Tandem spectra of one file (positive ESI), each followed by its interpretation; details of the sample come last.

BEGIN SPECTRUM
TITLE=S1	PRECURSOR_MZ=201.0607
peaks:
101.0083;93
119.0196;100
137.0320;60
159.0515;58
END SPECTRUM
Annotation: Likely magnesium adduct ion: MgC7H13O5+. RT 25.9 min. CE 20.

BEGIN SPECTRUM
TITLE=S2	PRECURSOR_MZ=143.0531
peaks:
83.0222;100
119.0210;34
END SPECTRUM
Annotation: Likely magnesium adduct ion: MgC3H9N3O2+. RT 25.9 min. CE 20.

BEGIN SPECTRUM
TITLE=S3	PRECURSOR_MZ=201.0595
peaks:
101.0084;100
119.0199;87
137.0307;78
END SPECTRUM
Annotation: Likely magnesium adduct ion: MgC7H13O5+. RT 26.7 min. CE 20.

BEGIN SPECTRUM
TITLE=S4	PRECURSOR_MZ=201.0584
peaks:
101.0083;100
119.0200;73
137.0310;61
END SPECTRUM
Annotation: Likely magnesium adduct ion: MgC7H13O5+. RT 27.1 min. CE 20.

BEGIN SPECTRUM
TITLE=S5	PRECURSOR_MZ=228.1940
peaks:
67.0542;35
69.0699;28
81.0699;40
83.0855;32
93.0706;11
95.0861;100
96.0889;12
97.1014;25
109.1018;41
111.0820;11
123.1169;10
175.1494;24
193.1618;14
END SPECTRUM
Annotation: Ion formula C13H26NO2+; adduct and structure open. A better scan would help confirm this. RT 27.8 min. CE 20.

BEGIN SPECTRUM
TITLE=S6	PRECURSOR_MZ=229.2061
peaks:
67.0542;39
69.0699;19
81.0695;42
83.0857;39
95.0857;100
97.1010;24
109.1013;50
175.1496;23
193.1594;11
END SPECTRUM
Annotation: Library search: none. Formula: undetermined. RT 28.0 min. CE 20.

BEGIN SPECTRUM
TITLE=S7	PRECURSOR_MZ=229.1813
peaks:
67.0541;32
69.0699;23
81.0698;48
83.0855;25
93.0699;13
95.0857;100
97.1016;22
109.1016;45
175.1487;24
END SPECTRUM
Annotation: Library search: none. Ranked ion formulas (unconfirmed): C13H25O3+ (100% of fragment height). If right, neutral C13H24O3, [M+H]+. If C13H25O3+: assigned ions: 109.1016 C8H13+, 95.0857 C7H11+, 81.0698 C6H9+, 67.0541 C5H7+. The spectrum may be mixed. RT 28.1 min. CE 20.

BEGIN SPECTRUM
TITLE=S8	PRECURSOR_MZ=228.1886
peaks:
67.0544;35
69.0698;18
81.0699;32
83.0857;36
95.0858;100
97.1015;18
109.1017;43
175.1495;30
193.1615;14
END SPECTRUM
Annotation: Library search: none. Formula: undetermined. RT 28.3 min. CE 20.

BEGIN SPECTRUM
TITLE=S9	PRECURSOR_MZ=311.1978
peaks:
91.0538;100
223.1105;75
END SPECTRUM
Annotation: Ion formula C21H27O2+; adduct and structure open. A better scan would help confirm this. RT 28.6 min. CE 20.

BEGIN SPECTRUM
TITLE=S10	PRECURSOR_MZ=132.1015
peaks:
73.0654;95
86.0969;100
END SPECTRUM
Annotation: Peaks explained: 86.0969 C5H12N+, 73.0654 C4H9O+. C6H14NO2+; most likely C6H13NO2 as [M+H]+. No structure assigned. RT 29.1 min. CE 20.

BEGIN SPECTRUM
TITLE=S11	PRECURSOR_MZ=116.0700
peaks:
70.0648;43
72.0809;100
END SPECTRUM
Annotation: Main product ions: 72.0809 C4H10N+, 70.0648 C4H8N+. C5H10NO2+; most likely C5H9NO2 as [M+H]+. No structure assigned. RT 29.6 min. CE 20.
Ranked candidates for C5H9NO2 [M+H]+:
Proline, O=C(O)C1CCCN1 14%
3,5-dimethyl-1,3-oxazolidin-2-one, CC1CN(C)C(=O)O1 5%
not listed 81%

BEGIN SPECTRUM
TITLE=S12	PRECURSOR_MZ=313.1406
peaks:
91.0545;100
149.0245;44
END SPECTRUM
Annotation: Assigned ions: 149.0245 C8H5O3+, 91.0545 C7H7+. [M+H]+ of C19H20O4; a weak lead is Benzyl butyl phthalate, CCCCOC(=O)c1ccccc1C(=O)OCc1ccccc1 or something close to it. Likely class: Benzene and substituted derivatives. RT 29.9 min. CE 20.
Ranked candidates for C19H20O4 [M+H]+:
Benzyl butyl phthalate, CCCCOC(=O)c1ccccc1C(=O)OCc1ccccc1 55%
not listed 45%

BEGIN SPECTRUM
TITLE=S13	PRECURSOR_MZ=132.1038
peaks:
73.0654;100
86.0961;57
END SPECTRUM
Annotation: C6H14NO2+; most likely C6H13NO2 as [M+H]+. No structure assigned. A better scan would help confirm this. RT 30.0 min. CE 20.

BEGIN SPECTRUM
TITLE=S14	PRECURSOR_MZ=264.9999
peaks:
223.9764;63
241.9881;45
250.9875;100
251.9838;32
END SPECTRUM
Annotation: Likely inorganic or metal-containing ion. RT 30.1 min. CE 20.

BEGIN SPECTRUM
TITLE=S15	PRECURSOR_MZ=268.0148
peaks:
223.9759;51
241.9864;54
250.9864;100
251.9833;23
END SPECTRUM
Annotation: Likely inorganic or metal-containing ion. RT 30.2 min. CE 20.

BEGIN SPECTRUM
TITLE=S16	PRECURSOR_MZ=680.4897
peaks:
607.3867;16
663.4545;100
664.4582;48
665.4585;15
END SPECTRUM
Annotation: Assigned ions: 663.4545 C42H64O4P+, 607.3867 C38H56O4P+. Ion formula probably C42H67NO4P+. RT 30.6 min. CE 20.

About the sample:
Sample origin: Homo sapiens
Acquired on: Bruker Impact II QqTOF
Study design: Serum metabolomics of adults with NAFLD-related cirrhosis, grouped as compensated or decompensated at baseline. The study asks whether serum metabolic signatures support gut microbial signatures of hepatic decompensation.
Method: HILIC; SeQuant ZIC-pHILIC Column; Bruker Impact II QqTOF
Material: serum
Clinical group: compensated NAFLD-related cirrhosis
Run details: chromatography: HILIC; SeQuant ZIC-pHILIC Column
Project: Cirrhosis-related metabolomics study
